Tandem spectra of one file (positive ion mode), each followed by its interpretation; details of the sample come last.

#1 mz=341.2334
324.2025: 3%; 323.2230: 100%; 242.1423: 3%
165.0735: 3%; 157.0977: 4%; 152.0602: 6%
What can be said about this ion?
Losses from the precursor: H2O to 323.2230. Tentative formulas, best first: C20H29N4O+ (51% of fragment height). RT 3.2 min.

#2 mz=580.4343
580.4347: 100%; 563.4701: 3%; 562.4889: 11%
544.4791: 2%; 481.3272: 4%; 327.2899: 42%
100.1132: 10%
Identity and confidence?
Probably PE O-25:0, C30H62NO7P, as [M+H]+. Confidence 0.82. RT 3.8 min.
Assigned peaks: 100.1132 C6H14N+; 327.2899 C20H39O3+; 481.3272 C24H50O7P+ (loss of C6H13N); 580.4347 precursor

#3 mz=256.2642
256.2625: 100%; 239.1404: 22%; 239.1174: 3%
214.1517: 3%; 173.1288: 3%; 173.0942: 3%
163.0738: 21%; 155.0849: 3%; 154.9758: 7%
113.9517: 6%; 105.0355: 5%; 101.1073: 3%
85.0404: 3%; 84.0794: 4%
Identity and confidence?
Ion formula probably C16H34NO+. RT 2.5 min.

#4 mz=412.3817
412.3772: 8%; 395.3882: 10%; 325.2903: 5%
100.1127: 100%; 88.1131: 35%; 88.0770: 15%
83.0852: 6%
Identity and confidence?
Small ions: 100.1127 C6H14N+, 88.1131 C5H14N+, 88.0770 C4H10NO+, 83.0852 C6H11+. RT 4.0 min.

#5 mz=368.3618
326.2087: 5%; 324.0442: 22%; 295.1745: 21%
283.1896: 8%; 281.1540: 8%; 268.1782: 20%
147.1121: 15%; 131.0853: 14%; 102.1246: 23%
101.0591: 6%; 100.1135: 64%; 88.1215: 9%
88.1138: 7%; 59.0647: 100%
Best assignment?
Small ions: 147.1121 C6H15N2O2+, 131.0853 C10H11+. RT 3.6 min.

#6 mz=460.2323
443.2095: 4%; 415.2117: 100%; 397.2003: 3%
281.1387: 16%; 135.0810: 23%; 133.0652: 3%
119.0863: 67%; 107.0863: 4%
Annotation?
C25H34NO7+; most likely C25H30O7 as [M+NH4]+. No structure assigned. A better scan would help confirm this. Confidence 0.87. RT 0.8 min.
Assigned peaks: 119.0863 C9H11+; 135.0810 C9H11O+; 281.1387 C15H21O5+ (loss of C10H13NO2); 415.2117 C24H31O6+ (loss of CH3NO); 443.2095 C25H31O7+ (loss of NH3)

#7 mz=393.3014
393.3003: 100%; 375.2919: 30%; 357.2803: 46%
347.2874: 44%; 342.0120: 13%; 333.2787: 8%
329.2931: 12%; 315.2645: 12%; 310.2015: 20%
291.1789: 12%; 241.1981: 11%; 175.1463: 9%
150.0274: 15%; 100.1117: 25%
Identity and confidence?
Losses from the precursor: H2O to 375.2919, 2 H2O to 357.2803. Small ions: 100.1117 C6H14N+. RT 1.2 min.

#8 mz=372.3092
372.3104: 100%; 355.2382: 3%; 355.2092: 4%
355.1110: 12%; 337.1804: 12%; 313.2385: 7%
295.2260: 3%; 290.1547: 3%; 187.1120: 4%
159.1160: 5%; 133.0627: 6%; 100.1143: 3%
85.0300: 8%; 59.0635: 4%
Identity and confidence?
The ion is C21H42NO4+. A better scan would help confirm this. RT 1.0 min.

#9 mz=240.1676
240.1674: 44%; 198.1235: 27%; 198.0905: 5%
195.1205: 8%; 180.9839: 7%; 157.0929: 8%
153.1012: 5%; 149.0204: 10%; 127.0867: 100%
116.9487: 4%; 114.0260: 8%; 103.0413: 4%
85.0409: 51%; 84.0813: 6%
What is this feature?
Small ions: 84.0813 C5H10N+. RT 3.0 min.

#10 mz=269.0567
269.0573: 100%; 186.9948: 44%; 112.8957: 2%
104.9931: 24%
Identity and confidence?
The ion is C14H14KO3+. Class: Naphthalenes. This ion alone may not settle the call. Confidence 0.93. RT 0.4 min.

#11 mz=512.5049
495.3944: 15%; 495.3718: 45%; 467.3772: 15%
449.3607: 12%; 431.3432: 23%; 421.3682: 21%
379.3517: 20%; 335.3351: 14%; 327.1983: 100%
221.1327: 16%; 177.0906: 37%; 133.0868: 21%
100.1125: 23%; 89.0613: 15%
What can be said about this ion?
Small ions: 133.0868 C6H13O3+, 100.1125 C6H14N+. RT 3.7 min.

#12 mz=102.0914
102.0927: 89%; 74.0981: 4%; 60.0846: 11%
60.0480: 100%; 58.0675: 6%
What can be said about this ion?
Ion formula probably C5H12NO+. RT 1.8 min.

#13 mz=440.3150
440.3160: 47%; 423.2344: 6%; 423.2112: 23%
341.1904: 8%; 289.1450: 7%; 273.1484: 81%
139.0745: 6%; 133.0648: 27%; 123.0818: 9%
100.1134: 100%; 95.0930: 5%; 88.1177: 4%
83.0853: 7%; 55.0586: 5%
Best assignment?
Ion formula probably C28H42NO3+. A better scan would help confirm this. Confidence 0.70. RT 1.3 min.
Assigned peaks: 83.0853 C6H11+; 100.1134 C6H14N+; 123.0818 C8H11O+; 133.0648 C9H9O+; 139.0745 C8H11O2+; 273.1484 C17H21O3+ (loss of C11H21N); 440.3160 precursor
Ranked candidates for C28H41NO3 [M+H]+: CCCCCc1cc2c(c(O)c1C(=O)NC1CCCCC1)C=CC(C)(CCC=C(C)C)O2, p=0.15; CCCCCc1cc2c(c(O)c1C(=O)N(C)C1CCCC1)C=CC(C)(CCC=C(C)C)O2, p=0.03; CCCCCc1cc2c(c(O)c1C(=O)NC1CCCCC1)C1C=C(C)CCC1C(C)(C)O2, p=0.03; not listed, p=0.79

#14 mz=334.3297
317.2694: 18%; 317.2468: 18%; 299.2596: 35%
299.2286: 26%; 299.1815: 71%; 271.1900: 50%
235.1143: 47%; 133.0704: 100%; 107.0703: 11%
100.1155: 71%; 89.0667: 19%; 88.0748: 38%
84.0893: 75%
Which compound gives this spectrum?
Small ions: 107.0703 C4H11O3+, 88.0748 C4H10NO+. RT 2.3 min.

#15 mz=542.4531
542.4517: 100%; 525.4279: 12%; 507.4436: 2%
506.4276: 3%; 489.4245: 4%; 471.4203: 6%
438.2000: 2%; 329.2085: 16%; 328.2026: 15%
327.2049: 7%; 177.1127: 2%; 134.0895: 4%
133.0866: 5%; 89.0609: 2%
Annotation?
Ion formula probably C28H62NO8+. The selected precursor is its M+2 isotope peak. RT 2.4 min.

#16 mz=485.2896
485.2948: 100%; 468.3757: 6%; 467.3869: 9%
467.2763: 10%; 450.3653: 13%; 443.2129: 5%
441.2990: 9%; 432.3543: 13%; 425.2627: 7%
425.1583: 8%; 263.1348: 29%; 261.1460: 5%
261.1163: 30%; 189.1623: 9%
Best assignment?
Losses from the precursor: CO2 to 441.2990. RT 1.6 min.

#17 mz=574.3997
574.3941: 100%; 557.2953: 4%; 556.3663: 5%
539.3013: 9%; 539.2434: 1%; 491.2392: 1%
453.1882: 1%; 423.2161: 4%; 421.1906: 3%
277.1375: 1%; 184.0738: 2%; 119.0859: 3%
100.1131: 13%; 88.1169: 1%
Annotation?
Small ions: 119.0859 C9H11+, 100.1131 C6H14N+. RT 2.3 min.

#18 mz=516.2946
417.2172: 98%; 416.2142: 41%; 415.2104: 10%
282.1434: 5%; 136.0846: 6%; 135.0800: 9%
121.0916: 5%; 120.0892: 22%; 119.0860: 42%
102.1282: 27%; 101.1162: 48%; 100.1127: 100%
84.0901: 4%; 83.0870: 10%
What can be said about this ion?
Small ions: 119.0860 C9H11+, 102.1282 C6H16N+, 100.1127 C6H14N+. RT 0.7 min.

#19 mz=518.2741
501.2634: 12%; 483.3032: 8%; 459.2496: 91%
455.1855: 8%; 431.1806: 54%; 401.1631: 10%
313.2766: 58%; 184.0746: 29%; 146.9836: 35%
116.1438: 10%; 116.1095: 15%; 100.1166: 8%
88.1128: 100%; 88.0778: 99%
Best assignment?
Small ions: 116.1438 C7H18N+, 88.1128 C5H14N+. RT 1.3 min.

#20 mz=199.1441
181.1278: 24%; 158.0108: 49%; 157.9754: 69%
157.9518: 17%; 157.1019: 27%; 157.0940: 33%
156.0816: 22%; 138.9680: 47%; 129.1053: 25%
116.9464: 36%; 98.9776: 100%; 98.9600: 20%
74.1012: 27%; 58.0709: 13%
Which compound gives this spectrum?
Unknown. RT 3.5 min.

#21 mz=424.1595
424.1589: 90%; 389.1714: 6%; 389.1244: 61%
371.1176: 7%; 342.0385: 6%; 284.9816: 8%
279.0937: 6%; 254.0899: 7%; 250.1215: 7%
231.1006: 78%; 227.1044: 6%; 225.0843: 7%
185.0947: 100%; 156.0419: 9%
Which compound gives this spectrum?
Ion formula probably C20H26NO9+. Confidence 0.58. RT 0.4 min.
Assigned peaks: 231.1006 C14H15O3+ (loss of C6H11NO6); 250.1215 C17H16NO+ (loss of C3H10O8); 389.1244 C20H21O8+ (loss of H2O + NH3); 424.1589 precursor
Ranked candidates for C20H22O9 [M+NH4]+: Naproxen Glucuronide, COc1ccc2cc(C(C)C(=O)OC3OC(C(=O)O)C(O)C(O)C3O)ccc2c1, p=0.39; COc1cccc2cc(C(C)C(=O)OC3OC(C(=O)O)C(O)C(O)C3O)ccc12, p=0.03; COc1ccc2cc(C(C)C(=O)OC3C(C(=O)O)OC(O)C(O)C3O)ccc2c1, p=0.03; not listed, p=0.55

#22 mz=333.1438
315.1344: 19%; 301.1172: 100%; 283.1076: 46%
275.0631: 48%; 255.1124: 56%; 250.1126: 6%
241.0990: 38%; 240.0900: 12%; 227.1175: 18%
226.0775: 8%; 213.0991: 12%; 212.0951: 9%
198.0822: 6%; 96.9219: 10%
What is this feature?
Losses from the precursor: H2O to 315.1344, CH4O to 301.1172. RT 0.3 min.

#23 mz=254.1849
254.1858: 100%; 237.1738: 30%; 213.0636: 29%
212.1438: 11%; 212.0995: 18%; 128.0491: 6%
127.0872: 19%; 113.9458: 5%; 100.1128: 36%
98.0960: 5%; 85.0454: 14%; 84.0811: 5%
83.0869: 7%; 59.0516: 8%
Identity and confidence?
Small ions: 100.1128 C6H14N+, 98.0960 C6H12N+, 84.0811 C5H10N+. RT 3.4 min.

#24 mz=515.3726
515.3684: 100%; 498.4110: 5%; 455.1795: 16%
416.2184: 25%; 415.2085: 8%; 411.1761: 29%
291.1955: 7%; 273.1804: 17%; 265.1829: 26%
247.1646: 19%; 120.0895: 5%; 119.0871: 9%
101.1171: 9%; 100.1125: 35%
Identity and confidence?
Ion formula probably C30H52NaO5+. A better scan would help confirm this. RT 2.3 min.

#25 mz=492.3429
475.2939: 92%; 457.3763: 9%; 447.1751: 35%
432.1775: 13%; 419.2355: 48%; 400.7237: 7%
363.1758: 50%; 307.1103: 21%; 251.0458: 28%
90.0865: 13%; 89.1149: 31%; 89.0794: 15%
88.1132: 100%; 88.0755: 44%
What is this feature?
Small ions: 88.1132 C5H14N+, 88.0755 C4H10NO+. RT 1.5 min.

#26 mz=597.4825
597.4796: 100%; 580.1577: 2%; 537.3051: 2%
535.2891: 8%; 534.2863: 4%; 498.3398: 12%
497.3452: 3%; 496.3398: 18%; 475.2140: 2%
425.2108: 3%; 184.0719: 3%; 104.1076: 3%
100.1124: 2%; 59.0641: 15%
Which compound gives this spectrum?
Small ions: 104.1076 C5H14NO+, 100.1124 C6H14N+. RT 1.5 min.

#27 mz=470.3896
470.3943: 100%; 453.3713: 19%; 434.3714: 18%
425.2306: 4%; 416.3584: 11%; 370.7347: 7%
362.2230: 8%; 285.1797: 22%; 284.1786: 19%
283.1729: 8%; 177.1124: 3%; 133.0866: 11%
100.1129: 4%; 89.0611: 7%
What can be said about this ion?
Losses from the precursor: 2 H2O to 434.3714, 3 H2O to 416.3584. Small ions: 100.1129 C6H14N+, 89.0611 C4H9O2+. RT 1.7 min.

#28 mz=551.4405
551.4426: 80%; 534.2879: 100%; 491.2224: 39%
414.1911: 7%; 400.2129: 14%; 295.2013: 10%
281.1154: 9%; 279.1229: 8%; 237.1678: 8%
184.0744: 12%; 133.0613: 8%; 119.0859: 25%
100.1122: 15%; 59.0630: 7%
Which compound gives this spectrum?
Small ions: 119.0859 C9H11+, 100.1122 C6H14N+. RT 2.3 min.

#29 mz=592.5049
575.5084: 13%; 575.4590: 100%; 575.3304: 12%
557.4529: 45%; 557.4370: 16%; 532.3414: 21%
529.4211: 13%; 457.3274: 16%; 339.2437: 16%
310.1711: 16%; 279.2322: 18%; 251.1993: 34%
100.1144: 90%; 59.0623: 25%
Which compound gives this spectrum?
Not annotated. RT 2.3 min.

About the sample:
Organism: Homo sapiens
Study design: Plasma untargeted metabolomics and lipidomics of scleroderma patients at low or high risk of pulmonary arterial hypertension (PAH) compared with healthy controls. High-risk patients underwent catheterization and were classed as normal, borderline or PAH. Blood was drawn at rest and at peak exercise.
Sample metadata: method: reversed-phase LC-MS, positive mode, QTOF; clinical group: scleroderma with PAH; material: plasma; treatment: rest
Study: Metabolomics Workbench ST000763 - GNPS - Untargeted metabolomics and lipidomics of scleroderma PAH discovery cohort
